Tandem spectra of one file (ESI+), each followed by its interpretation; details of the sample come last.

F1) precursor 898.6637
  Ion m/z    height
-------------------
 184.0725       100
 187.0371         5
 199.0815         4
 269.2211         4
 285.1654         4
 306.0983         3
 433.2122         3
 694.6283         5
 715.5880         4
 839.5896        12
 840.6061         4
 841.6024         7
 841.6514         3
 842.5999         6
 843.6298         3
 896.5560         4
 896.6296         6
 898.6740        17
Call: Ion formula probably C54H93NO7P+. A better scan would help confirm this. Eluted at 619 s.
Peaks:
- 184.0725 C5H15NO4P+
- 187.0371 C4H12O6P+
- 694.6283 C50H80N+
- 839.5896 C51H84O7P+ (loss of C3H9N)
- 898.6740 C54H93NO7P+ precursor

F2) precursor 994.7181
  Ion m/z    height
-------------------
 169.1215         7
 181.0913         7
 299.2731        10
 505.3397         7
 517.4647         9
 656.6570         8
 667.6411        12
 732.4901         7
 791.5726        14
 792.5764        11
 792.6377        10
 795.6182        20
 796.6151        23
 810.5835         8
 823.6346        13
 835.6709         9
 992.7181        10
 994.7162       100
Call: Tentatively the lipid Hex2Cer 42:2;O2 (C54H101NO13, [M+Na]+). This ion alone may not settle the call. Eluted at 623 s.
Peaks:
- 169.1215 C10H17O2+
- 299.2731 C22H35+
- 505.3397 C29H47NO6+•
- 517.4647 C37H59N+•
- 732.4901 C38H70NO12+
- 792.5764 C40H83NNaO12+
- 795.6182 C43H87O12+ (loss of C11H14NNaO)
- 796.6151 C42H86NO12+ (loss of C12H15NaO)
- 994.7162 C54H101NNaO13+ precursor

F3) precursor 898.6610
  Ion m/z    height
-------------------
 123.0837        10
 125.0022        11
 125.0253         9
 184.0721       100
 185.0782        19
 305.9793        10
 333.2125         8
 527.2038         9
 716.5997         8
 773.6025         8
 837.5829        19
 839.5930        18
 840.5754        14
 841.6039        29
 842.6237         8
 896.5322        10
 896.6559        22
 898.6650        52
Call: Ion formula probably C52H94NNaO7P+. This ion alone may not settle the call. Eluted at 623 s.
Peaks:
- 839.5930 C49H85NaO7P+ (loss of C3H9N)
- 841.6039 C49H87NaO7P+ (loss of C3H7N)
- 898.6650 C52H94NNaO7P+ precursor

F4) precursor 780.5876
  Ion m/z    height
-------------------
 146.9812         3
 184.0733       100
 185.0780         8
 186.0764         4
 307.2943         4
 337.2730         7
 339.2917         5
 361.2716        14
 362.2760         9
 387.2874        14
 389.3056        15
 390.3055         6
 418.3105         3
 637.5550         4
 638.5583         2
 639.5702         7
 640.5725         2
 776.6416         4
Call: Ion formula probably C45H83NO7P+. Class: Glycerophospholipids. Eluted at 628 s.
Peaks:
- 184.0733 C5H15NO4P+
- 337.2730 C21H37O3+
- 361.2716 C23H37O3+
- 387.2874 C25H39O3+
- 389.3056 C25H41O3+
- 637.5550 C43H73O3+ (loss of C2H10NO4P)
- 639.5702 C43H75O3+ (loss of C2H8NO4P)

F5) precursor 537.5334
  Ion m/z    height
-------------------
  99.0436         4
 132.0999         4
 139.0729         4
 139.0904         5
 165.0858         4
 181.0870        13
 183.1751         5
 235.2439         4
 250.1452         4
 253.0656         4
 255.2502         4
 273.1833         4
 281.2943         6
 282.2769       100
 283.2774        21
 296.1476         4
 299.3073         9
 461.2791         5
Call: Ion formula probably C34H69N2O2+. A better scan would help confirm this. Eluted at 629 s.

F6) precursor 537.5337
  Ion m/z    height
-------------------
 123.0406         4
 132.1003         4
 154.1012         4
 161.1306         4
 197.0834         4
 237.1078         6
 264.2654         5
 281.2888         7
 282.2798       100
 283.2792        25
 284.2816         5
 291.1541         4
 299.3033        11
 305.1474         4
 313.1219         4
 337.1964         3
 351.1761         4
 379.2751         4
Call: [M+H]+ of C34H68N2O2; a weak lead is N-[2-(hexadecanoylamino)ethyl]hexadecanamide, CCCCCCCCCCCCCCCC(=O)NCCNC(=O)CCCCCCCCCCCCCCC or something close to it. Class: Fatty Acyls. Eluted at 630 s.
Peaks:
- 282.2798 C18H36NO+
Possible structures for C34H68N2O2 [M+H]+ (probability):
- N-[2-(hexadecanoylamino)ethyl]hexadecanamide, CCCCCCCCCCCCCCCC(=O)NCCNC(=O)CCCCCCCCCCCCCCC 0.66
- not listed 0.34

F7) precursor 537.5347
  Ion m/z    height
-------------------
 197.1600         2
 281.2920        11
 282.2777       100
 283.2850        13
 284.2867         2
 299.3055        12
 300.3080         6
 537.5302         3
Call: [M+H]+ of C34H68N2O2; a weak lead is N-[2-(hexadecanoylamino)ethyl]hexadecanamide, CCCCCCCCCCCCCCCC(=O)NCCNC(=O)CCCCCCCCCCCCCCC or something close to it. Eluted at 634 s.
Peaks:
- 282.2777 C18H36NO+
- 299.3055 C18H39N2O+
- 537.5302 C34H69N2O2+ precursor
Possible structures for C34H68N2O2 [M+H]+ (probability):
- N-[2-(hexadecanoylamino)ethyl]hexadecanamide, CCCCCCCCCCCCCCCC(=O)NCCNC(=O)CCCCCCCCCCCCCCC 0.66
- not listed 0.34

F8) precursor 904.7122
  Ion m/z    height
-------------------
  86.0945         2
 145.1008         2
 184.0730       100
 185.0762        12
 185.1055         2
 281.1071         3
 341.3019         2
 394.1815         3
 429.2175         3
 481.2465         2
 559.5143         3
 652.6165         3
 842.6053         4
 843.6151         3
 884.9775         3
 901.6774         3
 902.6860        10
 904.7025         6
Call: Tentatively the lipid PC O-46:6 (C54H98NO7P, [M+H]+). A better scan would help confirm this. Eluted at 640 s.
Peaks:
- 184.0730 C5H15NO4P+

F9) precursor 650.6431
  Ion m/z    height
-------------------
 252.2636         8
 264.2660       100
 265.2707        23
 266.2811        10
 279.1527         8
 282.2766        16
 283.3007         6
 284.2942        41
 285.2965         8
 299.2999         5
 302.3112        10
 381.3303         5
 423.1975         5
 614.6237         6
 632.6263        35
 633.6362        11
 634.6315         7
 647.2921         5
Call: The ion is C42H84NO3+. Eluted at 643 s.

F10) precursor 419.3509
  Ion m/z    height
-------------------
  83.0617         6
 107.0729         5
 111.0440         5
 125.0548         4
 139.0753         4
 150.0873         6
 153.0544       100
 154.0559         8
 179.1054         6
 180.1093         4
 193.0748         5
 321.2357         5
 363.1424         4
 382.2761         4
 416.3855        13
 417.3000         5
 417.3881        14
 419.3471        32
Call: Ion formula probably C27H47O3+. Eluted at 644 s.
Peaks:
- 111.0440 C6H7O2+
- 139.0753 C8H11O2+
- 153.0544 C8H9O3+
- 179.1054 C11H15O2+
- 419.3471 C27H47O3+ precursor

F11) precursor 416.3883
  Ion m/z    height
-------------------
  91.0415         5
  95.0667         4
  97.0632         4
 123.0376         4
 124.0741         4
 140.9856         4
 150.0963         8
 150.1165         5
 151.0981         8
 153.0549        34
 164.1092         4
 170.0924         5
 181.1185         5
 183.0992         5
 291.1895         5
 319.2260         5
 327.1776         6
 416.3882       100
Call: Ion formula probably C28H50NO+. A better scan would help confirm this. Eluted at 646 s.

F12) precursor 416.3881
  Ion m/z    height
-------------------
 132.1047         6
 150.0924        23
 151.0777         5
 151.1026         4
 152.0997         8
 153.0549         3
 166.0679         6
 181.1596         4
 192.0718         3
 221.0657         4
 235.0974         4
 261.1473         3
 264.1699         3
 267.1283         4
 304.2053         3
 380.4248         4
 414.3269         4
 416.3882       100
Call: Ion formula probably C28H50NO+. A better scan would help confirm this. Eluted at 647 s.

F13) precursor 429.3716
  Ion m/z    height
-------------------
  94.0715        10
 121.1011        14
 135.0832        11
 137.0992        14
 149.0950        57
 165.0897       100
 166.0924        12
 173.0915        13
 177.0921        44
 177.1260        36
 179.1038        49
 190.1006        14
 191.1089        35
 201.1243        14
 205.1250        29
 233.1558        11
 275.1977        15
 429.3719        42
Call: Ion formula probably C29H49O2+. Eluted at 649 s.

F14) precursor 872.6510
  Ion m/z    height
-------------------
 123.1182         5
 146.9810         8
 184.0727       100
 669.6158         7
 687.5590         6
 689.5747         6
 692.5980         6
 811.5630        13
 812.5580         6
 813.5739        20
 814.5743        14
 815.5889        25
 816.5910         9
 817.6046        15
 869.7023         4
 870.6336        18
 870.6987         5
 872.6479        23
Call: Ion formula probably C52H91NO7P+. Eluted at 659 s.
Peaks:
- 184.0727 C5H15NO4P+
- 669.6158 C45H81O3+
- 692.5980 C46H78NO3+ (loss of C6H13O4P)
- 814.5743 C48H81NO7P+ (loss of C4H10)
- 872.6479 C52H91NO7P+ precursor

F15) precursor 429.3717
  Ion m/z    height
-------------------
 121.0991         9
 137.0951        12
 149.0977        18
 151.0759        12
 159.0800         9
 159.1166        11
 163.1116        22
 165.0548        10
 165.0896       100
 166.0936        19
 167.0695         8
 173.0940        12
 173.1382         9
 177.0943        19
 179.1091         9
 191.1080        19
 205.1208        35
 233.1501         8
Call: The ion is C29H49O2+. Eluted at 660 s.

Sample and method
Species: Homo sapiens
MS platform: maXis
Preparation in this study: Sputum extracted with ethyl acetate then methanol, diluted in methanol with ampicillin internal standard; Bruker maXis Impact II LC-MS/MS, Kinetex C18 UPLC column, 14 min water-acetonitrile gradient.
Clinical group: cystic fibrosis
Method: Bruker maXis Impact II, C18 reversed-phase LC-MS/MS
Extract: ethyl acetate and methanol
Material: sputum
Title: Longitudinal CF Sputum Samples
Keywords: Cystic Fibrosis
